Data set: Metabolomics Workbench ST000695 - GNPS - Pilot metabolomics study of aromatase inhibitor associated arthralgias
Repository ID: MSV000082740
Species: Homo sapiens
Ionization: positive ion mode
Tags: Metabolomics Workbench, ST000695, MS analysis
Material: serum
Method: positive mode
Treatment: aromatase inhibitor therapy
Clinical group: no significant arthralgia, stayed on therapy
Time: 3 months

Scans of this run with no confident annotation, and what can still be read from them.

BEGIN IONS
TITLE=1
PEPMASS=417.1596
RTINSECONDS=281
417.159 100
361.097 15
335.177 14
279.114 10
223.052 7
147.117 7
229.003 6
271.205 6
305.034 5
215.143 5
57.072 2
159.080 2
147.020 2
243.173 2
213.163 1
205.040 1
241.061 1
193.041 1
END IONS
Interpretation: [M+H]+ of C19H30O6P2, probably CC(C)(C)c1ccc(OP2OCC3(COP(O)OC3)CO2)c(C(C)(C)C)c1. Likely class: Benzene and substituted derivatives. (p = 0.79).
Peak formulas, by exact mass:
- 147.020 C5H8O3P+
- 147.117 C11H15+
- 159.080 C11H11O+
- 205.040 C4H15O5P2+
- 213.163 C16H21+
- 215.143 C15H19O+
- 223.052 C11H12O3P+ (C8H19O3P lost)
- 229.003 C5H11O6P2+ (*OP1OCC2(COP(O)OC2)CO1)
- 305.034 C11H15O6P2+ (C8H16 lost)
- 335.177 C19H28O3P+ (H3O3P lost)
- 361.097 C15H23O6P2+ (C4H8 lost)
- 417.159 precursor
Ranked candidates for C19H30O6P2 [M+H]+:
- CC(C)(C)c1ccc(OP2OCC3(COP(O)OC3)CO2)c(C(C)(C)C)c1: 0.79
- not listed: 0.21

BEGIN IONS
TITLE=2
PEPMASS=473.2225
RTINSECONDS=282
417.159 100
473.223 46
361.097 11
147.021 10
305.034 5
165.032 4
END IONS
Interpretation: Ranked ion formulas (unconfirmed): C23H39O6P2+ 0.19. Mass differences fit C4H8 to 417.159.

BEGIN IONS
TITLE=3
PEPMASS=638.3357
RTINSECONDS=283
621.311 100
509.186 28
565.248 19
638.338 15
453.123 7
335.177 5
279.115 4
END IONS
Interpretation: Ion formula probably C33H54NO7P2+. (p = 0.59).
Peak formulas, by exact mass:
- 279.115 C15H20O3P+
- 453.123 C21H27O7P2+ (C12H27N lost)
- 509.186 C25H35O7P2+ (C8H19N lost)
- 565.248 C29H43O7P2+ (C4H11N lost)
- 621.311 C33H51O7P2+ (NH3 lost)
- 638.338 precursor
Ranked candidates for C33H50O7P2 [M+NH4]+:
- CC(C)(C)c1ccc(OP2OCC3(CO2)COP(=O)(Oc2ccc(C(C)(C)C)cc2C(C)(C)C)OC3)c(C(C)(C)C)c1: 0.39
- not listed: 0.61

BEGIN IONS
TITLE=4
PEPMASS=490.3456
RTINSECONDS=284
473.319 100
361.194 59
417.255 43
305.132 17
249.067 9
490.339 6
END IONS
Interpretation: Ion formula probably C29H49NO3P+. (p = 0.64).
Peak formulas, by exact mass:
- 249.067 C13H14O3P+
- 305.132 C17H22O3P+ (C12H27N lost)
- 361.194 C21H30O3P+ (C8H19N lost)
- 417.255 C25H38O3P+ (C4H11N lost)
- 473.319 C29H46O3P+ (NH3 lost)
Ranked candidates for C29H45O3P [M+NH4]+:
- bis(2,4-ditert-butylphenyl) methyl phosphite, COP(Oc1ccc(C(C)(C)C)cc1C(C)(C)C)Oc1ccc(C(C)(C)C)cc1C(C)(C)C: 0.30
- CC(C)(C)c1ccc(OP(C)(=O)Oc2ccc(C(C)(C)C)cc2C(C)(C)C)c(C(C)(C)C)c1: 0.11
- not listed: 0.59

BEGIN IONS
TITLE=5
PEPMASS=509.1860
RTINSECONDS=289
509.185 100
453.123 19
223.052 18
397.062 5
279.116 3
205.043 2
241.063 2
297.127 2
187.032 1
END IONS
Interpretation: Reads as metal adduct ion. (p = 0.66)

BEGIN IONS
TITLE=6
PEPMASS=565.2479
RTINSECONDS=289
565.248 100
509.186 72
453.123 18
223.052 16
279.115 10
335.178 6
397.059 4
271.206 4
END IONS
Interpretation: Ion formula probably C29H43O7P2+. (p = 0.58).
Peak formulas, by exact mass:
- 223.052 C11H12O3P+
- 271.206 C19H27O+
- 453.123 C21H27O7P2+ (C8H16 lost)
- 509.186 C25H35O7P2+ (C4H8 lost)
- 565.248 precursor

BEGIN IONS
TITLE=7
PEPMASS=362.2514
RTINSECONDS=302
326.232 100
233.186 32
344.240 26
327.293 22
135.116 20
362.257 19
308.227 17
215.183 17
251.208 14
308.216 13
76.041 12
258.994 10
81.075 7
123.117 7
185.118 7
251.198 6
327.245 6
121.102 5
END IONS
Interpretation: Ion formula probably C18H36NO6+. A better scan would help confirm this.

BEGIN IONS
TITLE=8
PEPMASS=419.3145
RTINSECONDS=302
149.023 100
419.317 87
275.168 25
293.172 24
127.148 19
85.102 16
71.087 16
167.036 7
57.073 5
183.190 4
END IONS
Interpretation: [M+H]+ of C26H42O4; probably Diisononyl phthalate, CC(C)CCCCCCOC(=O)c1ccccc1C(=O)OCCCCCCC(C)C or a near isomer. (p = 0.76).
Peak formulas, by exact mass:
- 71.087 C5H11+
- 85.102 C6H13+
- 127.148 C9H19+
- 149.023 C8H5O3+
- 167.036 C8H7O4+
- 419.317 precursor
Ranked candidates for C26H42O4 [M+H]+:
- Diisononyl phthalate, CC(C)CCCCCCOC(=O)c1ccccc1C(=O)OCCCCCCC(C)C: 0.76
- Bis(3,5,5-trimethylhexyl) phthalate, CC(CCOC(=O)c1ccccc1C(=O)OCCC(C)CC(C)(C)C)CC(C)(C)C: 0.08
- not listed: 0.16

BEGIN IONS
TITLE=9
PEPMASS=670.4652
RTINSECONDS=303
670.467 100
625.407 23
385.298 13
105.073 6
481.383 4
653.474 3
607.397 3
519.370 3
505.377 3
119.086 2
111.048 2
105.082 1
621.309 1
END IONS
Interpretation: Mass differences fit C2H7N to 625.407. Low-mass fragments fit 119.086 C9H11+.

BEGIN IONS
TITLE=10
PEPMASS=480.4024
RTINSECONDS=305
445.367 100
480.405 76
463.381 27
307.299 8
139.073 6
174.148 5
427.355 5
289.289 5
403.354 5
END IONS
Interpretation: Ion C29H54NO4+, likely [M+NH4]+ of C29H50O4; structure open. (p = 0.80).
Peak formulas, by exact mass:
- 289.289 C21H37+ (C8H17NO4 lost)
- 307.299 C21H39O+ (C8H15NO3 lost)
- 445.367 C29H49O3+ (H2O + NH3 lost)
- 463.381 C29H51O4+ (NH3 lost)
- 480.405 precursor
Ranked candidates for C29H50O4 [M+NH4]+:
- Alpha-Tocospiro A, CC(=O)C1(O)C(C)=C(C)C(=O)C12CCC(C)(CCCC(C)CCCC(C)CCCC(C)C)O2: 0.19
- CC1=C(C)C(=O)C2(CCC(C)(O)CCCC(C)CCCC(C)CCCC(C)C)OC2(C)C1=O: 0.12
- CC(=O)C12OC(C)(CCCC(C)CCCC(C)CCCC(C)C)CCC1(O)C(=O)C(C)=C2C: 0.07
- not listed: 0.62

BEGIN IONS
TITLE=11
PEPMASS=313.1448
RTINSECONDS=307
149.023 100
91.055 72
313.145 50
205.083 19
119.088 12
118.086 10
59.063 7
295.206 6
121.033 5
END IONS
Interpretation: [M+H]+ of C19H20O4; probably Benzyl butyl phthalate, CCCCOC(=O)c1ccccc1C(=O)OCc1ccccc1 or a near isomer. A better scan would help confirm this. (p = 0.82).
Peak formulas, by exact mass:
- 91.055 C7H7+
- 149.023 C8H5O3+ (C11H16O lost)
- 313.145 precursor
Ranked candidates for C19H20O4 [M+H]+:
- Benzyl butyl phthalate, CCCCOC(=O)c1ccccc1C(=O)OCc1ccccc1: 0.82
- not listed: 0.18

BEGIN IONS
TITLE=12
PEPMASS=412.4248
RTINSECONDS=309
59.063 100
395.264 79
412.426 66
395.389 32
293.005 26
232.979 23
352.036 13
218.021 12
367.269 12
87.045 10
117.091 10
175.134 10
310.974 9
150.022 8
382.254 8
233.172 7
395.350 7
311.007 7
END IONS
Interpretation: Low-mass fragments fit 87.045 C4H7O2+.

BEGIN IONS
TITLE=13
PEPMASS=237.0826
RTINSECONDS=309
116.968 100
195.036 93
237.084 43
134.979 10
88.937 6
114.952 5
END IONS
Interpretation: Probably not a sample metabolite as such: calcium adduct ion, CaC8H21O3S+. (p = 0.93)

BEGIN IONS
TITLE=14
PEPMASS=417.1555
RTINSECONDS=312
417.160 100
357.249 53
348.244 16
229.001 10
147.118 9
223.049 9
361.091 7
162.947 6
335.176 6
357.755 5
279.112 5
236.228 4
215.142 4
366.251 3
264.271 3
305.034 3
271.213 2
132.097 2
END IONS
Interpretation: Ion formula probably C19H31O6P2+.

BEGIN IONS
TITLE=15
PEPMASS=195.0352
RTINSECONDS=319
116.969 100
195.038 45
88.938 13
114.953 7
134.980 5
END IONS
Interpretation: Reads as inorganic or metal-containing ion. (p = 0.80)

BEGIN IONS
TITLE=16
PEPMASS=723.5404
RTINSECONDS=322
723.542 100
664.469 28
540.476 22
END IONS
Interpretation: Tentatively the lipid SM 34:2;O2 (C39H77N2O6P, [M+Na]+). (p = 0.55).
Peak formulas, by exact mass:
- 664.469 C36H68NNaO6P+ (C3H9N lost)
- 723.542 precursor

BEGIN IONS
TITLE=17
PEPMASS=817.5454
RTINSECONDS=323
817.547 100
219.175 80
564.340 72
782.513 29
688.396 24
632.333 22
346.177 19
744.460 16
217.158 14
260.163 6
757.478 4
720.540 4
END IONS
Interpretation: Ion C48H73N4O7+, likely [M+NH4]+ of C48H69N3O7; structure open. (p = 0.74).
Peak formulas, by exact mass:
- 219.175 C15H23O+
- 346.177 C18H24N3O4+
- 632.333 C36H46N3O7+ (C12H27N lost)
- 688.396 C40H54N3O7+ (C8H19N lost)
- 744.460 C44H62N3O7+ (C4H11N lost)
- 757.478 C46H65N2O7+ (C2H8N2 lost)
- 782.513 C48H68N3O6+ (H2O + NH3 lost)
- 817.547 precursor
Ranked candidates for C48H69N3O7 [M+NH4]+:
- CC(C)(C)c1cc(Cn2c(=O)n(Cc3cc(C(C)(C)C)c(O)c(C(C)(C)C)c3)c(=O)n(C(O)c3cc(C(C)(C)C)c(O)c(C(C)(C)C)c3)c2=O)cc(C(C)(C)C)c1O (in silico): 0.12
- CC(C)(C)c1cc(Cn2c(=O)n(Cc3cc(C(C)(C)C)c(O)c(C(C)(C)C)c3)c(=O)n(Cc3cc(C(C)(C)C)c(O)c(C(C)(C)CO)c3)c2=O)cc(C(C)(C)C)c1O (in silico): 0.04
- not listed: 0.84

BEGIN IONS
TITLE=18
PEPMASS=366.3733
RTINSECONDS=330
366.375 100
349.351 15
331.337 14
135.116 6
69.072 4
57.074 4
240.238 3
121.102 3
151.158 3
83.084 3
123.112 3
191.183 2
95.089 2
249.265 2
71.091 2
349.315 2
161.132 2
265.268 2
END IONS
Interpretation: The ion is C24H48NO+. A better scan would help confirm this.

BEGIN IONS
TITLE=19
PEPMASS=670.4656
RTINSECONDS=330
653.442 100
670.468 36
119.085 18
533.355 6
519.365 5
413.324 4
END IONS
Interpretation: Ion C40H64NO7+, likely [M+NH4]+ of C40H60O7; structure open. (p = 0.79).
Peak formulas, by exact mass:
- 119.085 C9H11+
- 653.442 C40H61O7+ (NH3 lost)
- 670.468 precursor
Ranked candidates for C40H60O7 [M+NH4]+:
- CCCCCCCCCCCCCCCCCC(=O)OCC(O)C1OC(c2ccc(C)cc2)OC2COC(c3ccc(C)cc3)OC21: 0.30
- CCCCCCCCCCCCCCCCCC(=O)OCC(O)C1OC(c2ccc(C)c(C)c2)OC2COC(c3ccccc3)OC21 (in silico): 0.03
- CCCCCCCCCCCCCCCC(=O)OCC(O)C1OC(c2ccc(CC)cc2)OC2COC(c3ccc(CC)cc3)OC21 (in silico): 0.03
- not listed: 0.64

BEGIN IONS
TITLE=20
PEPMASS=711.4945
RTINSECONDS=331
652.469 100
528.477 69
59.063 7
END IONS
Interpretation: Ion formula probably C42H67N2O7+. Another ion of the same compound would help confirm this. (p = 0.81).
Peak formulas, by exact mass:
- 652.469 C41H64O6+•

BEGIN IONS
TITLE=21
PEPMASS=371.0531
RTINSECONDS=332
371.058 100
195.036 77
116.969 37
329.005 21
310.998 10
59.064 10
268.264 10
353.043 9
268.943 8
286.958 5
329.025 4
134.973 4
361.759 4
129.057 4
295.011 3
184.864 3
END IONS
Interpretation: Ranked ion formulas (unconfirmed): C15H13F2N2O5S+ 0.55; C15H16FN2O4S2+ 0.31. Top candidate: [M+H]+ of C15H12F2N2O5S. If C15H13F2N2O5S+: fragment formulas: 353.043 C15H11F2N2O4S+, 329.005 C12H7F2N2O5S+, 134.973 C3FO5+. Mass differences fit H2O to 353.043.

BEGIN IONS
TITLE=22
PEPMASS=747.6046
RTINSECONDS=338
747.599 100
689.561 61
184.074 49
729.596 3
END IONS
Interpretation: Ranked ion formulas (unconfirmed): C41H84N2O7P+ 0.26.

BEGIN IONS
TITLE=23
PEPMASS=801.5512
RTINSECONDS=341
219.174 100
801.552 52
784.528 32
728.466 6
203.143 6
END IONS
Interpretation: [M+NH4]+ of C48H69N3O6; best candidate, uncertain: Irganox 3114, CC(C)(C)c1cc(Cn2c(=O)n(Cc3cc(C(C)(C)C)c(O)c(C(C)(C)C)c3)c(=O)n(Cc3cc(C(C)(C)C)c(O)c(C(C)(C)C)c3)c2=O)cc(C(C)(C)C)c1O. (p = 0.66).
Peak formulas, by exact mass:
- 203.143 C14H19O+
- 219.174 C15H23O+
- 728.466 C44H62N3O6+ (C4H11N lost)
- 784.528 C48H70N3O6+ (NH3 lost)
- 801.552 precursor
Ranked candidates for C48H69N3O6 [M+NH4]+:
- Irganox 3114, CC(C)(C)c1cc(Cn2c(=O)n(Cc3cc(C(C)(C)C)c(O)c(C(C)(C)C)c3)c(=O)n(Cc3cc(C(C)(C)C)c(O)c(C(C)(C)C)c3)c2=O)cc(C(C)(C)C)c1O: 0.66
- not listed: 0.34

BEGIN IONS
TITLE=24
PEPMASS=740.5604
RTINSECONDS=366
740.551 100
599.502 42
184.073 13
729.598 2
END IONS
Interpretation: Ranked ion formulas (unconfirmed): C40H80NNaO7P+ 0.17.

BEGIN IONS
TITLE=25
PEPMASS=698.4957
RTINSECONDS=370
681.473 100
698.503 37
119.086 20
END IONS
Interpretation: Ion formula probably C42H68NO7+. (p = 0.58).
Peak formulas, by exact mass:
- 119.086 C9H11+
- 681.473 C42H65O7+ (NH3 lost)
- 698.503 precursor
Ranked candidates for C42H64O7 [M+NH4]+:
- CCCCCCCCCCCCCCCCCC(=O)OCC(O)C1OC(c2ccc(C)c(C)c2)OC2COC(c3ccc(C)c(C)c3)OC21: 0.14
- not listed: 0.86
